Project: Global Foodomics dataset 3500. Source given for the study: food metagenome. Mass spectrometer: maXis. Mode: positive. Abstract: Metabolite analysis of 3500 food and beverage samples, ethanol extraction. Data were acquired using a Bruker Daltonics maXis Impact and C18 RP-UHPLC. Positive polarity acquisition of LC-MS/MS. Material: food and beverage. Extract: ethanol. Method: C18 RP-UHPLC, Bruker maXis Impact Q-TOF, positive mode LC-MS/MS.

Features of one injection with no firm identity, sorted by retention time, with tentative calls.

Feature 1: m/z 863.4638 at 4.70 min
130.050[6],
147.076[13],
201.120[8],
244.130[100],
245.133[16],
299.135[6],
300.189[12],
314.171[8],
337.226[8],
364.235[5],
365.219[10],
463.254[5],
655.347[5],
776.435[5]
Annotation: Low-mass fragments fit 147.076 C5H11N2O3+, 130.050 C5H8NO3+.

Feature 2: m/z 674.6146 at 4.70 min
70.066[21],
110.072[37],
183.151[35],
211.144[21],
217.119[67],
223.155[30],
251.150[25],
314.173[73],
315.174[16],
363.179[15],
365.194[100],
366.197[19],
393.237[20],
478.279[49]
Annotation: Low-mass fragments fit 70.066 C4H8N+. Commonly read as 70.066 (proline immonium), though other structures fit.

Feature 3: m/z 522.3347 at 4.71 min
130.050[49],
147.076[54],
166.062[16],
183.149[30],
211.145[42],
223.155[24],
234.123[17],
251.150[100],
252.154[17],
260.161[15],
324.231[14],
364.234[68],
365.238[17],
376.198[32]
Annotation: Low-mass fragments fit 147.076 C5H11N2O3+, 130.050 C5H8NO3+.

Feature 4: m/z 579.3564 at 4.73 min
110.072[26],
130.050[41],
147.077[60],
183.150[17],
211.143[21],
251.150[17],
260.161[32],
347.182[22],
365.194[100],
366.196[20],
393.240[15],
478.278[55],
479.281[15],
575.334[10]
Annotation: Low-mass fragments fit 130.050 C5H8NO3+.

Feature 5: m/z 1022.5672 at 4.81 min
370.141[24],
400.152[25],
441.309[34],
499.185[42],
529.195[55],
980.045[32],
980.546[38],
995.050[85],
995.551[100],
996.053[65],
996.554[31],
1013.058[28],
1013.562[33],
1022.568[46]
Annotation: Unknown.

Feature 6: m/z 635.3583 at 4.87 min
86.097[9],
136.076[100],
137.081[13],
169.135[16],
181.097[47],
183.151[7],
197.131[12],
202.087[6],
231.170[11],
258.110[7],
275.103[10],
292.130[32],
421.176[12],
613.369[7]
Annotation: Low-mass fragments fit 169.135 C9H17N2O+, 136.076 C8H10NO+, 86.097 C5H12N+. Commonly read as 136.076 (tyrosine immonium), though other structures fit.

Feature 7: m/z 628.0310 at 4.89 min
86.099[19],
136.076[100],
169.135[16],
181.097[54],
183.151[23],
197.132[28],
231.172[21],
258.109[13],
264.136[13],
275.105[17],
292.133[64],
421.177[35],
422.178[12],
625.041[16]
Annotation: Low-mass fragments fit 136.076 C8H10NO+. Commonly read as 136.076 (tyrosine immonium), though other structures fit.

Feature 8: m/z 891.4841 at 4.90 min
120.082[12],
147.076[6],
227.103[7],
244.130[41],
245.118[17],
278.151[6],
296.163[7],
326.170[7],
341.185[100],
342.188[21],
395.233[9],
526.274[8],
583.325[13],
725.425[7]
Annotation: Low-mass fragments fit 147.076 C5H11N2O3+, 120.082 C8H10N+.
